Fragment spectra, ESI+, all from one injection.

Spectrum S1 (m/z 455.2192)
121.0602;20
123.0405;100 C5H8NaO2+
123.0778;16 C6H12NaO+
137.0534;27
165.0499;23
179.0648;25
181.0821;50 C8H14NaO3+
183.0618;22 C7H12NaO4+
193.0809;29
195.0971;39 C9H16NaO3+
197.0773;49 C8H14NaO4+
209.0766;51 C9H14NaO4+
223.0900;30
235.1289;19 C12H20NaO3+
237.1077;28 C11H18NaO4+
251.1212;20
255.1168;30
267.1166;46
295.1451;16
325.1574;15
453.2440;17
455.2151;19
Call: Tentative composition C21H36NaO9+. This scan alone may not settle the call. tR 659 s.

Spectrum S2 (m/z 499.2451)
121.0624;31 C6H10NaO+
123.0405;100 C5H8NaO2+
137.0561;49 C6H10NaO2+
177.0875;28 C9H14NaO2+
179.0650;28
179.1021;24 C9H16NaO2+
181.0826;80 C8H14NaO3+
183.0617;30 C7H12NaO4+
193.0802;35
195.0983;50 C9H16NaO3+
197.0747;41
209.0764;55 C9H14NaO4+
221.1119;29
223.0888;38
235.1273;25
237.1064;56
251.1184;24
253.1019;24
255.1164;75
293.1340;23 C14H22NaO5+
295.1463;32
497.2237;23
Call: Tentative composition C23H40NaO10+. This scan alone may not settle the call. tR 628 s.

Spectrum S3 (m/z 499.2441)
123.0407;100 C5H8NaO2+
137.0556;59 C6H10NaO2+
177.0863;32
179.0677;25 C8H12NaO3+
179.1009;24
181.0812;72
193.0817;34 C9H14NaO3+
195.0958;34
197.0770;36 C8H14NaO4+
209.0753;40
221.1122;26 C11H18NaO3+
223.0902;30
235.1277;30 C12H20NaO3+
237.1062;55
251.1206;30
253.1031;26
255.1168;52
267.1177;45
295.1493;38 C14H24NaO5+
497.2296;24
497.2629;27
499.2426;34
Call: Tentative composition C23H40NaO10+. This scan alone may not settle the call. tR 663 s.

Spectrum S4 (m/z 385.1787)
121.0612;28 C6H10NaO+
123.0410;77 C5H8NaO2+
123.0783;18 C6H12NaO+
125.0195;20 C4H6NaO3+
137.0565;34 C6H10NaO2+
138.0641;19
165.0503;15 C7H10NaO3+
177.0879;19 C9H14NaO2+
179.0659;23 C8H12NaO3+
181.0817;58 C8H14NaO3+
183.0611;59 C7H12NaO4+
193.0813;17 C9H14NaO3+
195.0959;21
197.0774;23 C8H14NaO4+
209.0751;19
225.0686;16
235.1275;16
237.1081;21 C11H18NaO4+
253.1018;16 C11H18NaO5+
253.1383;19 C12H22NaO4+
255.1158;100
383.1989;23
Call: Tentative composition C17H30NaO8+. tR 634 s.

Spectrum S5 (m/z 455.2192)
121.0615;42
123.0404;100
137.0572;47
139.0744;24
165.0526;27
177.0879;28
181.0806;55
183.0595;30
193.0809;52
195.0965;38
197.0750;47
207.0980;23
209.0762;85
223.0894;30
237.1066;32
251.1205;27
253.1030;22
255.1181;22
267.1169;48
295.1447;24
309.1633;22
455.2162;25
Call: Tentative composition C21H36NaO9+. This scan alone may not settle the call. tR 642 s.

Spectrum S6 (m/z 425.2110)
121.0611;23 C6H10NaO+
123.0411;100 C5H8NaO2+
137.0560;26 C6H10NaO2+
163.0713;24 C8H12NaO2+
179.0664;35 C8H12NaO3+
181.0824;46 C8H14NaO3+
183.0612;34 C7H12NaO4+
193.0799;39
195.0976;38 C9H16NaO3+
197.0778;29 C8H14NaO4+
209.0772;50 C9H14NaO4+
221.1147;22
223.0898;22
235.1275;25
237.1083;75 C11H18NaO4+
255.1154;26
277.1360;24
293.1340;23 C14H22NaO5+
295.1478;48
423.1981;30
423.2320;28
425.2103;29 C20H34NaO8+ precursor
Call: Ion C20H34NaO8+, likely [M+Na]+ of C20H34O8; structure open. This scan alone may not settle the call. tR 687 s.

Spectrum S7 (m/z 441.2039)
123.0405;100 C5H8NaO2+
137.0562;29 C6H10NaO2+
165.0512;22 C7H10NaO3+
177.0870;21 C9H14NaO2+
179.1026;35 C9H16NaO2+
181.0814;61 C8H14NaO3+
183.0602;40
193.0820;34 C9H14NaO3+
195.0968;29
197.0763;51 C8H14NaO4+
209.0776;54 C9H14NaO4+
223.0899;28
235.1274;30
237.1053;55
251.0853;23
251.1204;33
253.1023;21 C11H18NaO5+
255.1174;57 C11H20NaO5+
267.1145;41
311.1433;22 C14H24NaO6+
439.2201;30
441.2040;19
Call: Ion C20H34NaO9+, likely [M+Na]+ of C20H34O9; structure open. This scan alone may not settle the call. tR 662 s.

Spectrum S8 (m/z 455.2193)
121.0601;35
123.0403;100 C5H8NaO2+
137.0574;33 C6H10NaO2+
165.0504;30 C7H10NaO3+
177.0865;16
179.0652;20
181.0813;39 C8H14NaO3+
183.0605;27
193.0823;47 C9H14NaO3+
195.0976;28 C9H16NaO3+
197.0774;28 C8H14NaO4+
209.0750;38
223.0919;32 C10H16NaO4+
237.1064;28
237.1475;17
251.1218;24
255.1173;34 C11H20NaO5+
267.1166;42
325.1622;18
453.2037;37
453.2376;18
455.2191;25
Call: Tentative composition C21H36NaO9+. This scan alone may not settle the call. tR 629 s.

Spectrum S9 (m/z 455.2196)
121.0618;34 C6H10NaO+
123.0400;100 C5H8NaO2+
137.0568;51 C6H10NaO2+
179.0640;21
179.1025;21 C9H16NaO2+
181.0810;35
193.0813;55 C9H14NaO3+
195.0983;38 C9H16NaO3+
197.0744;50
209.0767;75 C9H14NaO4+
221.1133;21 C11H18NaO3+
237.1075;31 C11H18NaO4+
251.1238;27 C12H20NaO4+
253.1027;26 C11H18NaO5+
255.1188;34 C11H20NaO5+
267.1176;43 C12H20NaO5+
269.1325;21
295.1474;21
325.1562;20
453.2021;25
453.2404;31
455.2175;25
Call: Ion C21H36NaO9+, likely [M+Na]+ of C21H36O9; structure open. tR 640 s.

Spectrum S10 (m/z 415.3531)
107.0838;5 C8H11+
109.0644;6 C7H9O+
113.0604;5 C6H9O2+
121.1004;8 C9H13+
123.0413;23
123.0790;11 C8H11O+
135.0799;5 C9H11O+
151.0741;100 C9H11O2+
152.0758;5
153.0898;5 C9H13O2+
163.0726;5
165.0506;5
165.0894;6 C10H13O2+
191.1039;16
195.0942;6
205.1243;9 C13H17O2+
207.0971;4
209.0782;11
223.0936;12
251.0860;5
255.1203;10
267.1152;7
Call: Tentative composition C28H47O2+. This scan alone may not settle the call. tR 516 s.
Structure candidates for C28H46O2 [M+H]+, most likely first: CC(C)=CCCC(C)CCCC(C)CCCC1(C)CCc2cc(O)c(C)c(C)c2O1 23%; CC(C)=CCCC(C)CCCC(C)CCCC1(C)CCc2c(C)c(O)cc(C)c2O1 11%; not listed 66%

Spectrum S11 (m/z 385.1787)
121.0613;35 C6H10NaO+
123.0401;99 C5H8NaO2+
125.0196;23 C4H6NaO3+
137.0573;19 C6H10NaO2+
138.0640;14
165.0509;18 C7H10NaO3+
179.0665;32 C8H12NaO3+
179.1039;12 C9H16NaO2+
181.0424;11
181.0810;43
183.0614;70 C7H12NaO4+
193.0822;18 C9H14NaO3+
195.0960;21
197.0756;30
209.0751;22
223.0926;16 C10H16NaO4+
237.1062;21
251.1254;12
253.1004;14
255.1175;100 C11H20NaO5+
383.2022;11
385.1755;12
Call: Tentative composition C17H30NaO8+. tR 666 s.

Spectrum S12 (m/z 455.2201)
123.0402;100 C5H8NaO2+
137.0560;19 C6H10NaO2+
165.0520;24 C7H10NaO3+
179.0675;22 C8H12NaO3+
181.0812;43
183.0614;17 C7H12NaO4+
193.0817;37 C9H14NaO3+
195.0972;19 C9H16NaO3+
197.0772;31 C8H14NaO4+
209.0755;49
221.1131;20 C11H18NaO3+
223.0903;19
237.1077;20 C11H18NaO4+
249.1070;17 C12H18NaO4+
251.1236;26 C12H20NaO4+
253.1051;21
255.1166;32
267.1182;25 C12H20NaO5+
325.1568;26
453.1961;23
453.2373;25
455.2162;17
Call: Tentative composition C21H36NaO9+. This scan alone may not settle the call. tR 673 s.

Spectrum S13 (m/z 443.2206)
123.0410;100 C5H8NaO2+
137.0550;33
179.0670;25 C8H12NaO3+
181.0818;42 C8H14NaO3+
183.0610;30 C7H12NaO4+
193.0824;21 C9H14NaO3+
195.0968;16 C9H16NaO3+
197.0763;33 C8H14NaO4+
209.0763;25 C9H14NaO4+
221.1113;20
223.0939;25
235.1279;23 C12H20NaO3+
237.1065;44
251.1191;24
253.1021;17 C11H18NaO5+
253.1349;19
255.1172;37 C11H20NaO5+
267.1145;17
295.1503;17 C14H24NaO5+
311.1415;17
441.2038;19
443.2190;35
Call: Tentative composition C20H36NaO9+. Another ion of the same compound would help confirm this. tR 644 s.

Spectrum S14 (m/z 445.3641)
95.0849;5 C7H11+
123.0410;9
123.0799;8 C8H11O+
137.0559;4
149.0952;4
151.0745;100 C9H11O2+
152.0787;7
163.1087;5
165.0897;41 C10H13O2+
166.0927;4
167.0694;6 C9H11O3+
175.1112;4
177.0898;13 C11H13O2+
181.0796;4
191.1051;30 C12H15O2+
195.0976;4
197.0759;7
205.1205;14 C13H17O2+
209.0766;4
237.1061;5
255.1194;4
443.2229;6
Call: Tentative composition C29H49O3+. This scan alone may not settle the call. tR 500 s.

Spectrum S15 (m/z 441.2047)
123.0399;100 C5H8NaO2+
123.0790;24
137.0557;54 C6H10NaO2+
177.0870;27 C9H14NaO2+
179.0673;39 C8H12NaO3+
179.1020;33
181.0817;80 C8H14NaO3+
183.0592;31
193.0800;30
195.0984;31 C9H16NaO3+
197.0771;38 C8H14NaO4+
209.0780;57 C9H14NaO4+
223.0899;49
235.1280;33 C12H20NaO3+
237.1053;59
237.1410;25
251.1242;37 C12H20NaO4+
253.1014;24
255.1178;51 C11H20NaO5+
267.1183;27 C12H20NaO5+
311.1428;24 C14H24NaO6+
439.2229;27
Call: Ion C20H34NaO9+, likely [M+Na]+ of C20H34O9; structure open. This scan alone may not settle the call. tR 629 s.

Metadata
Organism or sample type: Mus musculus
MS platform: maXis
Preparation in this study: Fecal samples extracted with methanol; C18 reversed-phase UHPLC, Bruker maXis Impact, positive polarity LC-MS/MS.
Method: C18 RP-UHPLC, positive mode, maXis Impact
Material: feces
Extract: methanol
Study: SEED Mouse Fecal
